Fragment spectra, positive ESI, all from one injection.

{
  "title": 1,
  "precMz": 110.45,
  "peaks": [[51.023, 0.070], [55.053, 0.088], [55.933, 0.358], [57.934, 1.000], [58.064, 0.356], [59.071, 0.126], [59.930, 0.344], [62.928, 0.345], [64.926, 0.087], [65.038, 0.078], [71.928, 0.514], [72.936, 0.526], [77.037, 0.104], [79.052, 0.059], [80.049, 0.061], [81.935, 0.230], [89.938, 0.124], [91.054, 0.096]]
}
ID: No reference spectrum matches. Formula: undetermined. Eluted at 26.5 min.

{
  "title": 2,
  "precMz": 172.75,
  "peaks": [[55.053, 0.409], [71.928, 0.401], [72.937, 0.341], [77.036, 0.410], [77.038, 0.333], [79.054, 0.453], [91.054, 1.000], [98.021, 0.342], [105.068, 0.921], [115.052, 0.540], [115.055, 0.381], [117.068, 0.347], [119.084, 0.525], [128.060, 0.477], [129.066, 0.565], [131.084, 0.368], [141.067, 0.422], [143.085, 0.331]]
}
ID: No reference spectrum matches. Formula: undetermined. Eluted at 26.5 min.

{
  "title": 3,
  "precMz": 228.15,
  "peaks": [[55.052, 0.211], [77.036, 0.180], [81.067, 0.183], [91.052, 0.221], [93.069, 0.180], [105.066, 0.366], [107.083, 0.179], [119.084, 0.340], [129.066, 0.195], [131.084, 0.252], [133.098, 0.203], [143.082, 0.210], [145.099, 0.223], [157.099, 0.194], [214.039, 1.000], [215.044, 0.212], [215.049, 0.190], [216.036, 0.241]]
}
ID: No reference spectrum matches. Formula: undetermined. Eluted at 26.5 min.

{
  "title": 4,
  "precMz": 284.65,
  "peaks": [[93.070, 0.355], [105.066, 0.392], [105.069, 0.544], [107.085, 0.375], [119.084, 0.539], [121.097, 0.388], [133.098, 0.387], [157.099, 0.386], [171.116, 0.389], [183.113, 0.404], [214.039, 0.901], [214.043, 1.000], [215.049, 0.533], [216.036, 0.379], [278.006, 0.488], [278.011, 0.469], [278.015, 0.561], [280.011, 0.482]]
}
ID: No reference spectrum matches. Formula: undetermined. Eluted at 26.5 min.

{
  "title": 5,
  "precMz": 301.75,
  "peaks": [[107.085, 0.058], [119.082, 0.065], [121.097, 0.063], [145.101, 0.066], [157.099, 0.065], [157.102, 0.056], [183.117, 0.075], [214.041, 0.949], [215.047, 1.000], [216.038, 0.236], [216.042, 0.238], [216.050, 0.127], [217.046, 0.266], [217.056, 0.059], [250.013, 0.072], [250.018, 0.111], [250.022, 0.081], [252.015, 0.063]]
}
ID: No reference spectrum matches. Formula: undetermined. Eluted at 26.5 min.

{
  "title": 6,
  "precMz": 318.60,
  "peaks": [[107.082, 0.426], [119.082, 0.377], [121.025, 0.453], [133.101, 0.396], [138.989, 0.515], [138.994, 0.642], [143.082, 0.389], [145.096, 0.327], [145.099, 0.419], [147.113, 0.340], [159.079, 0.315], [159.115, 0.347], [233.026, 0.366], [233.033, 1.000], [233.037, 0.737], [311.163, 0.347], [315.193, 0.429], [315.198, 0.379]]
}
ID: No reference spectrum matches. Formula: undetermined. By mass alone: 107.082 C3H11N2O2+. Eluted at 26.5 min.

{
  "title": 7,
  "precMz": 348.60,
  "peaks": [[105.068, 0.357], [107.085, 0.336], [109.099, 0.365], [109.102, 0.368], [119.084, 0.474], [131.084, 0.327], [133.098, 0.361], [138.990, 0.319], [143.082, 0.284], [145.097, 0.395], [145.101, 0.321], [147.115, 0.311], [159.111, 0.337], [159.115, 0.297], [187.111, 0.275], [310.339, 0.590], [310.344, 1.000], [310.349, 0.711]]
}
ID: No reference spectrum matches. Formula: undetermined. Eluted at 26.5 min.

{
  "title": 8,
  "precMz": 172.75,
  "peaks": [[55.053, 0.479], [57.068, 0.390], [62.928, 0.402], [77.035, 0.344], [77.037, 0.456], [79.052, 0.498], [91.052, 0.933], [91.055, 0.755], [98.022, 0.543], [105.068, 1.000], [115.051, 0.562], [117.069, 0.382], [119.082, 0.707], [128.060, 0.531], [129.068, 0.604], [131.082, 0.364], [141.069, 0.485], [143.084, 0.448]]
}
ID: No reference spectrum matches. Formula: undetermined. Eluted at 26.5 min.

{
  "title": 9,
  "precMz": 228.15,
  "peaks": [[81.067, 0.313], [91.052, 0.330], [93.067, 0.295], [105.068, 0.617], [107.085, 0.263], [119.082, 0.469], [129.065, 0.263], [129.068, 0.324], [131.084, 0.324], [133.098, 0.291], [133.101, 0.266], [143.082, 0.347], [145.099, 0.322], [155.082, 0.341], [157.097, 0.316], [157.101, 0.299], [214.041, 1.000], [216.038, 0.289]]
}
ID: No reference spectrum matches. Formula: undetermined. Eluted at 26.5 min.

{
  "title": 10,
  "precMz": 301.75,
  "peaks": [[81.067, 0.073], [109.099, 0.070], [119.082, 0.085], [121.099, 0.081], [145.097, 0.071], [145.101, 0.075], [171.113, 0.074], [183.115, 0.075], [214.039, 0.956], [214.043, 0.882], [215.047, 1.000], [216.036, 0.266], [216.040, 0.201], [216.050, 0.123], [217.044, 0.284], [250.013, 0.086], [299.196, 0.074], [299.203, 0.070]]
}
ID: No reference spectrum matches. Formula: undetermined. Eluted at 26.5 min.

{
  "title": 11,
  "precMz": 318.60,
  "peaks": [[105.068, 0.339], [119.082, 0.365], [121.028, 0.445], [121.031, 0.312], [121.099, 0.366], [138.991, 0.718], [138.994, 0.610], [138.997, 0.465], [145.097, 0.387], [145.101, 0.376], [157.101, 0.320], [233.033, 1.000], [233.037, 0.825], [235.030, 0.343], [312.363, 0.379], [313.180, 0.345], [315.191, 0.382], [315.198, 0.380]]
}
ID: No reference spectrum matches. Formula: undetermined. Eluted at 26.5 min.

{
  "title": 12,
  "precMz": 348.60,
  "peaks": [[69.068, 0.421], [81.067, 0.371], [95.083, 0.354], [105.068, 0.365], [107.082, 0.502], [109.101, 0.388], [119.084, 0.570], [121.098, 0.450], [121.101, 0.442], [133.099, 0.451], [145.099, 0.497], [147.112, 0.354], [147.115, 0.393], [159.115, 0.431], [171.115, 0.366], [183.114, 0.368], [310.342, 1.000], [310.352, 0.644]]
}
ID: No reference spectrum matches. Formula: undetermined. By mass alone: 121.098 C4H13N2O2+, 107.082 C3H11N2O2+. Eluted at 26.5 min.

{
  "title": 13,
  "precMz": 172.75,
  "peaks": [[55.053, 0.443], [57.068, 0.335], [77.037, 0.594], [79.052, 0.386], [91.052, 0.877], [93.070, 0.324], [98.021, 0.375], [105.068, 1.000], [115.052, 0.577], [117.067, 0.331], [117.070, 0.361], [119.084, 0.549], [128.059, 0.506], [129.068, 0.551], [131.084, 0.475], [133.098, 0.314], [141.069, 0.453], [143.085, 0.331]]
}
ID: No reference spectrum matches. Formula: undetermined. Eluted at 26.5 min.

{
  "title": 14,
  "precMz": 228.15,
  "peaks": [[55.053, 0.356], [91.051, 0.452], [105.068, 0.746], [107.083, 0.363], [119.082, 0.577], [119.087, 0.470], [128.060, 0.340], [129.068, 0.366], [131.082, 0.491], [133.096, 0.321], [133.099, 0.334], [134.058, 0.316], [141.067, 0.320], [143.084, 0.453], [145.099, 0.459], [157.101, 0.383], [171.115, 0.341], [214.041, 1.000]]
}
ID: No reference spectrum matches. Formula: undetermined. Eluted at 26.5 min.

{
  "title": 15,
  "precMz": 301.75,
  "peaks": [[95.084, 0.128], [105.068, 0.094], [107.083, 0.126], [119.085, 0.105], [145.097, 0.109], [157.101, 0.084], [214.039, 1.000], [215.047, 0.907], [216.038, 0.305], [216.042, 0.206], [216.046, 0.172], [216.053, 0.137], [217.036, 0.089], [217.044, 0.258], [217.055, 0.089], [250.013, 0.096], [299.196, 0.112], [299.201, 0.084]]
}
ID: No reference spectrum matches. Formula: undetermined. Eluted at 26.5 min.

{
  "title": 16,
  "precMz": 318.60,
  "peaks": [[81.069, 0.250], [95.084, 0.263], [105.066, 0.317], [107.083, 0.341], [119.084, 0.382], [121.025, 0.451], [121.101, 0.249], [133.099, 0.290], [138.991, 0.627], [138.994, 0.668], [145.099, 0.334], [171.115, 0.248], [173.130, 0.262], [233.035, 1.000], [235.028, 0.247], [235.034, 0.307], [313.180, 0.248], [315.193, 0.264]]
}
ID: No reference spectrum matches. Formula: undetermined. By mass alone: 105.066 C3H9N2O2+. Eluted at 26.5 min.

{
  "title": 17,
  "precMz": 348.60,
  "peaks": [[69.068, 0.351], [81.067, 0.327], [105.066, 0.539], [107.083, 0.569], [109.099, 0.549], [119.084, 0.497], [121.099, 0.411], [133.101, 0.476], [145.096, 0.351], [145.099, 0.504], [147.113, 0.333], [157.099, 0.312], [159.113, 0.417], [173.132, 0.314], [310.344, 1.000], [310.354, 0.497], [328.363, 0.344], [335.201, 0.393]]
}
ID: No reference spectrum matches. Formula: undetermined. By mass alone: 147.113 C6H15N2O2+, 105.066 C3H9N2O2+. Eluted at 26.5 min.

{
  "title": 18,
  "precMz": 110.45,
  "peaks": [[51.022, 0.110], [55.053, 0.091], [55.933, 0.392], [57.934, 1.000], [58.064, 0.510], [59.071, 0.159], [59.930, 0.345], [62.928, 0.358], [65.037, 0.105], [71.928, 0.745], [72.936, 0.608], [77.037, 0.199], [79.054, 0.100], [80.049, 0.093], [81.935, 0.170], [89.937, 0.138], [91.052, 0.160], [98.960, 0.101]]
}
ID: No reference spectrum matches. Formula: undetermined. Eluted at 26.6 min.

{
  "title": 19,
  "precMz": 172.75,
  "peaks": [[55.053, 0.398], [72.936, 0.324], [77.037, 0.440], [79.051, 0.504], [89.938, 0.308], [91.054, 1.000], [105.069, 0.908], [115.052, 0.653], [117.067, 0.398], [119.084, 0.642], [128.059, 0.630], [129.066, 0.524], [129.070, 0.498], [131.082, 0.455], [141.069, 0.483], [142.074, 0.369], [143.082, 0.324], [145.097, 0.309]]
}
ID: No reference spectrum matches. Formula: undetermined. Eluted at 26.6 min.

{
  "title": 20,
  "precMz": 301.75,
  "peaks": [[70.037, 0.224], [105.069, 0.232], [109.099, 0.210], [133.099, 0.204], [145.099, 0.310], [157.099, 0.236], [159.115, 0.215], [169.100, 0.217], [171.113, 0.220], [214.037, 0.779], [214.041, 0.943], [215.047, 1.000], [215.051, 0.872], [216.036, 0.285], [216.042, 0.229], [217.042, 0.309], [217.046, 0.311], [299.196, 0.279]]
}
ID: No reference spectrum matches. Formula: undetermined. Eluted at 26.6 min.

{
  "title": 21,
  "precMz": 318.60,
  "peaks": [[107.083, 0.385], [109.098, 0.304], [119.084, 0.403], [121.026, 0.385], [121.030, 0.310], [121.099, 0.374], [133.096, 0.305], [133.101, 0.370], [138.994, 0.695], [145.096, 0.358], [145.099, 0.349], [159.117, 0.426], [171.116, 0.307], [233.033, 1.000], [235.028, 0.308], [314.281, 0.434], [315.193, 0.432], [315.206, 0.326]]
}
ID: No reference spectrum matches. Formula: undetermined. Eluted at 26.6 min.

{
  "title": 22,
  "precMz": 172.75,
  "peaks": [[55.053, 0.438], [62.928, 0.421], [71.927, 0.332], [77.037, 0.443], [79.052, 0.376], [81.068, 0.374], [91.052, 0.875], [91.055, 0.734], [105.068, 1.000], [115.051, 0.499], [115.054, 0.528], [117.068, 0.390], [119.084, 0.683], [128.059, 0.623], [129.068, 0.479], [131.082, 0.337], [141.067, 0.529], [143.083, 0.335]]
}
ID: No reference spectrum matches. Formula: undetermined. Eluted at 26.6 min.

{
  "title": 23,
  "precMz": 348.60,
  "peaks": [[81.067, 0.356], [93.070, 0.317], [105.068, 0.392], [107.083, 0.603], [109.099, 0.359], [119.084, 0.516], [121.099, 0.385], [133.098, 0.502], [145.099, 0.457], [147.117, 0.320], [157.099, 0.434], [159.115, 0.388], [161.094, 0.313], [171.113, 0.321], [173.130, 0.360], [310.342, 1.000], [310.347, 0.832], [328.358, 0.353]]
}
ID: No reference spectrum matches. Formula: undetermined. By mass alone: 147.117 C11H15+, 93.070 C7H9+. Eluted at 26.6 min.

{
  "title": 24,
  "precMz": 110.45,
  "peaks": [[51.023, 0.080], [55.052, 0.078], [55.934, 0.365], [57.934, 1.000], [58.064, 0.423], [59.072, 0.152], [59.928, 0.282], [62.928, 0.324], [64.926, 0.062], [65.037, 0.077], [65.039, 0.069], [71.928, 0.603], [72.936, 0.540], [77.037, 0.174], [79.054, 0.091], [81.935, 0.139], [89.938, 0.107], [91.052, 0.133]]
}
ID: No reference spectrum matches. Formula: undetermined. Eluted at 26.6 min.

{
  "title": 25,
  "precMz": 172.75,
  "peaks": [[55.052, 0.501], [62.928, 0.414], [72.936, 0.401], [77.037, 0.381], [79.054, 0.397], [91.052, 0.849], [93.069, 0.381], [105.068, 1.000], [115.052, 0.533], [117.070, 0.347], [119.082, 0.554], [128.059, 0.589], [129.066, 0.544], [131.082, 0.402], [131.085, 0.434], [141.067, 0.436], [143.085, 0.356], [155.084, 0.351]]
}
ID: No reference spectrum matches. Formula: undetermined. Eluted at 26.6 min.

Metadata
Organism listed for the study: Water
Study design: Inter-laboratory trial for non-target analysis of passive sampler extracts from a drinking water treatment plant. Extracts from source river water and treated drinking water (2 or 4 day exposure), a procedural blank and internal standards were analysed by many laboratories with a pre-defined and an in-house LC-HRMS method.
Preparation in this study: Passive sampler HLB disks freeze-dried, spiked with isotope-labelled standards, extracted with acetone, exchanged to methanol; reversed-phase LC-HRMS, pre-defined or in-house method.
This injection: material: river water passive sampler extract; method: in-house method, reversed-phase LC-HRMS
Accession: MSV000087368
